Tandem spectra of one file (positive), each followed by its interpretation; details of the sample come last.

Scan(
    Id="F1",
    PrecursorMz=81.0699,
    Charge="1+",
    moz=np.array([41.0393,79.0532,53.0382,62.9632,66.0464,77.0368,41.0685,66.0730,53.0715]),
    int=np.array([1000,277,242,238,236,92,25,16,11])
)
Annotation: Tentative composition C6H9+. (p = 0.73).
Peak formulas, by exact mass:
- 41.0393 C3H5+ (C3H4 lost)
- 53.0382 C4H5+ (C2H4 lost)

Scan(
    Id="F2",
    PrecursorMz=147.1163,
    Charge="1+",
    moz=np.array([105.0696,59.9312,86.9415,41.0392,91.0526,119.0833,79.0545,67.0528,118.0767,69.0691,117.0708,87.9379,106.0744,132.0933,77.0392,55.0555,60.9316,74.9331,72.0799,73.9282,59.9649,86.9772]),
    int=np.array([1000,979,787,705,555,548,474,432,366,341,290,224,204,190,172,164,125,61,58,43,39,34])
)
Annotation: Composition C11H15+; not identified further.

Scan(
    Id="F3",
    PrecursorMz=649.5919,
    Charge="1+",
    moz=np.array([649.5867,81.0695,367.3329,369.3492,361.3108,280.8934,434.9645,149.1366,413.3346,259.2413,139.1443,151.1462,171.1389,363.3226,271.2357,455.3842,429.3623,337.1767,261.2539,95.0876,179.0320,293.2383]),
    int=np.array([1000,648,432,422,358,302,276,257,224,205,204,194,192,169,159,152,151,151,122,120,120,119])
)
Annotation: A weak lead: CE 18:2, C45H76O2, [M+H]+.

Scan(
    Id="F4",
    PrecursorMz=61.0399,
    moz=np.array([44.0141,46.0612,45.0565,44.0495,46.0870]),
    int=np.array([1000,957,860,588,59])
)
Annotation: Tentative composition CH5N2O+.

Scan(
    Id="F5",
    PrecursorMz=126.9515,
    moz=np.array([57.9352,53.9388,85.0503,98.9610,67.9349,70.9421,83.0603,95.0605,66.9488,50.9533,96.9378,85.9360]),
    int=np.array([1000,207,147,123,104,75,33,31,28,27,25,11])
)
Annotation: Likely inorganic or metal-containing ion. (p = 0.80).

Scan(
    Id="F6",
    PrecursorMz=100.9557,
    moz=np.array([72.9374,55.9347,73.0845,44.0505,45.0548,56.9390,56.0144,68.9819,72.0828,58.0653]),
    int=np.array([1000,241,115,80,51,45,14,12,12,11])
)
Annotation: Likely inorganic or metal-containing ion. (p = 0.80).

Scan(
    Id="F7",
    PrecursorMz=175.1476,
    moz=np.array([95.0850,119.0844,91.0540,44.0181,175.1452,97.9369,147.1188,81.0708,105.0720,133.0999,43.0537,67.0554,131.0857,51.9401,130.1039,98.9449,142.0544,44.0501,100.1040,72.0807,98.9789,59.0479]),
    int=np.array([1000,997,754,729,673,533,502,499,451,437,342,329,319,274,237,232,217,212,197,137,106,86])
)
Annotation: Mass differences fit C3H6 to 133.0999, C4H8 to 119.0844. Small ions: 131.0857 C10H11+, 95.0850 C7H11+, 91.0540 C7H7+, 81.0708 C6H9+, 43.0537 C3H7+. No formula scored well. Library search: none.

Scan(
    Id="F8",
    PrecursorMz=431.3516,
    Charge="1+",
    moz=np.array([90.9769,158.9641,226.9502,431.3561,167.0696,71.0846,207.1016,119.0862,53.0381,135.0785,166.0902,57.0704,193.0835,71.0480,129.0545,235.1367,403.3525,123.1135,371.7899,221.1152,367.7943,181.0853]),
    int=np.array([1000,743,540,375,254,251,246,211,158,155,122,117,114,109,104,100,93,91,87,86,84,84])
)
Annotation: Small ions: 119.0862 C9H11+, 71.0846 C5H11+, 57.0704 C4H9+, 53.0381 C4H5+. No formula scored well. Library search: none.

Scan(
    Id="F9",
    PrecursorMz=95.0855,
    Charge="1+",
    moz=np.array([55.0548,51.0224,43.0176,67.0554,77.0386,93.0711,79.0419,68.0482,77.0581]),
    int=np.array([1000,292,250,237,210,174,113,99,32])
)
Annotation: Tentative composition C7H11+. (p = 0.89).
Peak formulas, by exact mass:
- 51.0224 C4H3+ (C3H8 lost)
- 55.0548 C4H7+ (C3H4 lost)

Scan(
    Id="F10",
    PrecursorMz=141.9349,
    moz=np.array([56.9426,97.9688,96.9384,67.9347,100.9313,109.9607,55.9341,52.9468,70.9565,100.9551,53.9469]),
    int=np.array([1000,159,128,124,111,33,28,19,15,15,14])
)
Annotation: Likely inorganic or metal-containing ion. (p = 0.80).

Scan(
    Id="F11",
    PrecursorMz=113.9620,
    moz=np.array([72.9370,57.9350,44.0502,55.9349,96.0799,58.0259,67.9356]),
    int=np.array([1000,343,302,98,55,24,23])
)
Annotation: Likely inorganic or metal-containing ion. (p = 0.80).

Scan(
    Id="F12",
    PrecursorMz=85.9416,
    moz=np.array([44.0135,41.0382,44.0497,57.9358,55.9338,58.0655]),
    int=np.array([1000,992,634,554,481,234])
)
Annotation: No formula scored well. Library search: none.

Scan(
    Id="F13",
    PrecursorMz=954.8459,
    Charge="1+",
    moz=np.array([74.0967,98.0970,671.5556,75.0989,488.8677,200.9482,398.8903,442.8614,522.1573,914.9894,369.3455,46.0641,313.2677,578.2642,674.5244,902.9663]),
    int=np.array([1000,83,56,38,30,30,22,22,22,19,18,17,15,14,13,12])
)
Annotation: Small ions: 98.0970 C6H12N+, 74.0967 C4H12N+. No formula scored well. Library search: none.

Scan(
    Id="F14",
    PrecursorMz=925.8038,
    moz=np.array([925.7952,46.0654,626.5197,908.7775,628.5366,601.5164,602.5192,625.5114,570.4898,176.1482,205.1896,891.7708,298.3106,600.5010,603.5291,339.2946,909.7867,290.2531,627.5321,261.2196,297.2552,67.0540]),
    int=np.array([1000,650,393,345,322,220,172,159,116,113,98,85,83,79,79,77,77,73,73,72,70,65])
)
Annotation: Mass differences fit NH3 to 908.7775. Small ions: 67.0540 C5H7+, 46.0654 C2H8N+. No formula scored well. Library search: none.

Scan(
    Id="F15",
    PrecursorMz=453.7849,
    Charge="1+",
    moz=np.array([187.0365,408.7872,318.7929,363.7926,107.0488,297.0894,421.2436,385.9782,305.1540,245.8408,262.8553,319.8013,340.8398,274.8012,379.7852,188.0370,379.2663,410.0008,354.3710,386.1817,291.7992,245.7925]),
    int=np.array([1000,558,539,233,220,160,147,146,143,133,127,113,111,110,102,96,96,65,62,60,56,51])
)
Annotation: Likely inorganic or metal-containing ion. (p = 0.80).

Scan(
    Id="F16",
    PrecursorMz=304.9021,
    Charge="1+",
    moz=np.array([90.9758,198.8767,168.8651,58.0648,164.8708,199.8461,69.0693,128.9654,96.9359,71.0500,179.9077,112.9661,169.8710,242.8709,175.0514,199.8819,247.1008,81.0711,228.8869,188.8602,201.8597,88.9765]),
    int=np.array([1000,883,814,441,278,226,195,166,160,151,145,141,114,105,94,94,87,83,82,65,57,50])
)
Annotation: Likely inorganic or metal-containing ion. This scan alone may not settle the call. (p = 0.76).

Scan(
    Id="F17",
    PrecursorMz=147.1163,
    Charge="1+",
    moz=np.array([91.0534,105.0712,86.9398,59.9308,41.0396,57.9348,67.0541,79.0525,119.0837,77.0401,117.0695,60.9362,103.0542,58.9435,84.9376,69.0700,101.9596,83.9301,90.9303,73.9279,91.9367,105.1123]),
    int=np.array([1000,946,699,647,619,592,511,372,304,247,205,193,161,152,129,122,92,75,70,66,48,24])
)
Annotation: Tentative composition C11H15+. The call may need more than this one scan.

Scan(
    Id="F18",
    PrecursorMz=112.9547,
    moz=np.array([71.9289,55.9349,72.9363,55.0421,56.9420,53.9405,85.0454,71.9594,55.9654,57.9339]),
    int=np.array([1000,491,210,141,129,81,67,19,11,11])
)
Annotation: Likely inorganic or metal-containing ion. (p = 0.80).

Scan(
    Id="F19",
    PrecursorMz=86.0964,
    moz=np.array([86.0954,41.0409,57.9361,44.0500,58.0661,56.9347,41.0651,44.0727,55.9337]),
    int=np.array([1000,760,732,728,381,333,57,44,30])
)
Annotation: Tentative composition C5H12N+.

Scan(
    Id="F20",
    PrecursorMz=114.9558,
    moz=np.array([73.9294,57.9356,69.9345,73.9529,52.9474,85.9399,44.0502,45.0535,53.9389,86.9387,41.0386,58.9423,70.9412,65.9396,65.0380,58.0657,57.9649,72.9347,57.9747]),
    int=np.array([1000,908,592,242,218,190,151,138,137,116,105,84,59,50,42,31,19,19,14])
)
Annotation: Likely inorganic or metal-containing ion. (p = 0.80).

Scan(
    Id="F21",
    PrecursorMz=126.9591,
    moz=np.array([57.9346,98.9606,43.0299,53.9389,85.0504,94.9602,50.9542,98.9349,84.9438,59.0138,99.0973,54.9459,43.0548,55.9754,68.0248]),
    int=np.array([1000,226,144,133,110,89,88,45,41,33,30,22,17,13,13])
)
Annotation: Likely inorganic or metal-containing ion. (p = 0.80).

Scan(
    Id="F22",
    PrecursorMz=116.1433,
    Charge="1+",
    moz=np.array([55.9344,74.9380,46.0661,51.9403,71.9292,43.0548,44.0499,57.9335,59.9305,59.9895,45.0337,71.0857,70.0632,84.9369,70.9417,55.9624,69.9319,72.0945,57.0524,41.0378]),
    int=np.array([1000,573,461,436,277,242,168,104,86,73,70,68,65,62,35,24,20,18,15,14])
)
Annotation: Ion C7H18N+, likely [M+H]+ of C7H17N; structure open. Much of the strong signal is not assigned to this ion.

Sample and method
Organism or sample type: Homo sapiens
Instrument: 6545 Q-TOF LC/MS
Study: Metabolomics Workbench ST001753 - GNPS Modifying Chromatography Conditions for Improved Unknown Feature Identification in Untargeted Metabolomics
